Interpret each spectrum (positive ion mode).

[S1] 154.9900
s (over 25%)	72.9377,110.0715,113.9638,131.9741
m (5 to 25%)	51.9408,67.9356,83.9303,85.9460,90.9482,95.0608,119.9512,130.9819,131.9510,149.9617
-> Reads as inorganic or metal-containing ion. Confidence 0.80. Observed at 0.5 min.

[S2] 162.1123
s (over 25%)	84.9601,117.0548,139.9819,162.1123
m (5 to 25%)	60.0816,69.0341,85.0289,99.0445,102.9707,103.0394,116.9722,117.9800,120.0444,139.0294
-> Ion formula C7H16NO3+; adduct and structure open. Observed at 0.5 min.

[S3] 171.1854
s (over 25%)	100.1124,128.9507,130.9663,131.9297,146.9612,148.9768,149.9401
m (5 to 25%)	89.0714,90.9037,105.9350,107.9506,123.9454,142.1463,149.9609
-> Likely formula C10H22N2 ([M+H]+, ion C10H23N2+). Much of the strong signal is not assigned to this ion. Observed at 0.5 min.

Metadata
Sample origin: Homo sapiens
Acquired on: Q Exactive
Study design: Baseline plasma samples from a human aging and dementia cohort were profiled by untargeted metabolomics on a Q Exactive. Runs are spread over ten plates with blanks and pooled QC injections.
Material: blood plasma
Title: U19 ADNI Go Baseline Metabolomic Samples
Keywords: plasma
MassIVE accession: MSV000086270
